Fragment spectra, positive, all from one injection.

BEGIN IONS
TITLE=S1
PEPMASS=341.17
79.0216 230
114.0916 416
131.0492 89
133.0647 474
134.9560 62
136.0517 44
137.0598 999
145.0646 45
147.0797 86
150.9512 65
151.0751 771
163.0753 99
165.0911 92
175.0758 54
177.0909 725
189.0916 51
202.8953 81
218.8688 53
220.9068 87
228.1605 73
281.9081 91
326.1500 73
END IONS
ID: By mass alone: 114.0916 C6H12NO+. No confident formula. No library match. RT = 3.0 min

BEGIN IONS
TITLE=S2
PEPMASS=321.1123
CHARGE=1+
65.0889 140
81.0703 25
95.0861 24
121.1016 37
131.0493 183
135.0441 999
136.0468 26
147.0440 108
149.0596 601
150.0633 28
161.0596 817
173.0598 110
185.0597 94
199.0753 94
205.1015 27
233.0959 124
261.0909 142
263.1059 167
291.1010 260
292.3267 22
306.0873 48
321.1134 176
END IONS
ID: Possibly a dimer of the ion at 161.0596. No confident formula. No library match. RT = 3.1 min

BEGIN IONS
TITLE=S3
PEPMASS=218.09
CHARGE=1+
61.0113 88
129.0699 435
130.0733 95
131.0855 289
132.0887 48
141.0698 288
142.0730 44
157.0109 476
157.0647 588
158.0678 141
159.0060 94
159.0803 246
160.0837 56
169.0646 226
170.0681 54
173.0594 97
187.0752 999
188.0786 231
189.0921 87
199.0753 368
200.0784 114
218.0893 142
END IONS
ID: Ion formula probably C13H13O3+. What was isolated is the M+1 isotope of that ion. RT = 3.1 min

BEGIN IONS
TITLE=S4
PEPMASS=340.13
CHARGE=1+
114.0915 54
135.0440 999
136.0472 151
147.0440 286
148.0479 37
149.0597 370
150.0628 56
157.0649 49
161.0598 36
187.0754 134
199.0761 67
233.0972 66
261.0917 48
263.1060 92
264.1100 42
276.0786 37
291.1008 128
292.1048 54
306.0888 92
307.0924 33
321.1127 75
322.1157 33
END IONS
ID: By mass alone: 114.0915 C6H12NO+. No confident formula. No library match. RT = 3.1 min

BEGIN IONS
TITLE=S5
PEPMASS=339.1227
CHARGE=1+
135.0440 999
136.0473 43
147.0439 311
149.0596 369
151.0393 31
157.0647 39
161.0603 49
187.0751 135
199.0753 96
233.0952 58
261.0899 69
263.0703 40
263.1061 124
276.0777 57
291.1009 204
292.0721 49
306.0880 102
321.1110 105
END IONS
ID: No confident formula. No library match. RT = 3.1 min

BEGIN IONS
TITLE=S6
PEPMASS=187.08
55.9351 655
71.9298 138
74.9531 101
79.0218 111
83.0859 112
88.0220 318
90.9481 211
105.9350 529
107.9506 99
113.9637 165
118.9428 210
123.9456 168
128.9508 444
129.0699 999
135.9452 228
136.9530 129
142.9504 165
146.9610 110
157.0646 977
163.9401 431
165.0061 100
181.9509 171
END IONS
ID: By mass alone: 83.0859 C6H11+. No confident formula. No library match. RT = 3.2 min

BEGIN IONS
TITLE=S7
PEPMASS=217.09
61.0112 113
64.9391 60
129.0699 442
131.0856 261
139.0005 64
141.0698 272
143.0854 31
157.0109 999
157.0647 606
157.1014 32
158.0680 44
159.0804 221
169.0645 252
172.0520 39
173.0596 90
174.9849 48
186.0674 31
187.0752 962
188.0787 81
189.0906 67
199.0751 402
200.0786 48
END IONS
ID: By mass alone: 141.0698 C11H9+. No confident formula. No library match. RT = 3.4 min

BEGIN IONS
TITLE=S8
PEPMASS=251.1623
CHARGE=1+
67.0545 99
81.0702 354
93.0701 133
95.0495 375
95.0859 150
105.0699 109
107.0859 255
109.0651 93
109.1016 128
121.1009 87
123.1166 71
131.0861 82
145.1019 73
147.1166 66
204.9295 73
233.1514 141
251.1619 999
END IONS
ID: By mass alone: 147.1166 C11H15+, 123.1166 C9H15+, 109.1016 C8H13+, 105.0699 C8H9+, 95.0859 C7H11+, 81.0702 C6H9+, 67.0545 C5H7+. No confident formula. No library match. RT = 3.4 min

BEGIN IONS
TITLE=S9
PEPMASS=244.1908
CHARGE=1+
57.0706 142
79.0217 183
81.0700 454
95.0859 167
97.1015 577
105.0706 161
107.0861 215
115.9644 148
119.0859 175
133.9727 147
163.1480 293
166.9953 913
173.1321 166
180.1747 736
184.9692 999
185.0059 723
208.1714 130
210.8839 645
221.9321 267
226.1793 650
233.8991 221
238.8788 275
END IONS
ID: By mass alone: 97.1015 C7H13+, 95.0859 C7H11+, 81.0700 C6H9+. No confident formula. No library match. RT = 3.4 min

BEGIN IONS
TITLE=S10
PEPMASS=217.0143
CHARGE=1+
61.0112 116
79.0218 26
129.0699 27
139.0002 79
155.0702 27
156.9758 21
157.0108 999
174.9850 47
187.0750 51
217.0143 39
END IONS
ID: No confident formula. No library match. RT = 3.4 min

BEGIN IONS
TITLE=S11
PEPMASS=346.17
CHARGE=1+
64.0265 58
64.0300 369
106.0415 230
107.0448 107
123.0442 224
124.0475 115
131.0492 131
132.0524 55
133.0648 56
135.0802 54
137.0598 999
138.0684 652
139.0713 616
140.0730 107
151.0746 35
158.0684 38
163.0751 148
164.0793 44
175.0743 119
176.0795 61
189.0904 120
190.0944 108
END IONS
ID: By mass alone: 135.0802 C9H11O+, 123.0442 C7H7O2+. No confident formula. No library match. RT = 3.6 min

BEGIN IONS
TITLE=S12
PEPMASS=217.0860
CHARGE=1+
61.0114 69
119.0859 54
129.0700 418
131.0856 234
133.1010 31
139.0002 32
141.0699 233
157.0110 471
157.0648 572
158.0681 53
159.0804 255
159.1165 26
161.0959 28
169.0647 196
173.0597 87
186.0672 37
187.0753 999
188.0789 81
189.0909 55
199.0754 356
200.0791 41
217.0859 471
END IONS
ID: By mass alone: 141.0699 C11H9+, 131.0856 C10H11+, 129.0700 C10H9+, 119.0859 C9H11+. No confident formula. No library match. RT = 3.7 min

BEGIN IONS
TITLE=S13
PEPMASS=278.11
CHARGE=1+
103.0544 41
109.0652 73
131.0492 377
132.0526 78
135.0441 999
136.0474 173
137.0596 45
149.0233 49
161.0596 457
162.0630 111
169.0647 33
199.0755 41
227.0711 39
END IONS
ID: [M+H]+ of C15H16O5; a weak lead is 7,8-dihydromethysticin, COC1=CC(=O)OC(CCc2ccc3c(c2)OCO3)C1 or something close to it. What was isolated is the M+1 isotope of that ion. RT = 3.9 min

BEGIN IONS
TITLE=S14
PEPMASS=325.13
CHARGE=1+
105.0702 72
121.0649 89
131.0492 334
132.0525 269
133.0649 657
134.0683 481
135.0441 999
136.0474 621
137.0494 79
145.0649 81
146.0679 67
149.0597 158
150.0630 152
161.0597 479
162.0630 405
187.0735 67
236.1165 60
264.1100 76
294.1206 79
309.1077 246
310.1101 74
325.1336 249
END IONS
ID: By mass alone: 121.0649 C8H9O+, 105.0702 C8H9+. No confident formula. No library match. RT = 4.0 min

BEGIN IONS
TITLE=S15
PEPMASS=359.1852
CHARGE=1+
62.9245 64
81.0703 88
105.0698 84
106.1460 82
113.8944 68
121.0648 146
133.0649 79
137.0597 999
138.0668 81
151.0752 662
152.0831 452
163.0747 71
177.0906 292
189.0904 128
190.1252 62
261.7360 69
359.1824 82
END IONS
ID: By mass alone: 138.0668 C6H8N3O+, 121.0648 C8H9O+, 105.0698 C8H9+, 81.0703 C6H9+. No confident formula. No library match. RT = 4.1 min

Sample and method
Organism or sample type: Euphorbiaceae
Mass spectrometer: Q-Exactive Plus
Preparation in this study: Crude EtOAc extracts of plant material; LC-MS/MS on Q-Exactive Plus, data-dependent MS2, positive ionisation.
Setting: New Caledonia
Material: plant crude extract
Extract: ethyl acetate
Method: Q-Exactive Plus, ddMS2, positive mode
Study: New Caledonian Euphorbiaceae part2
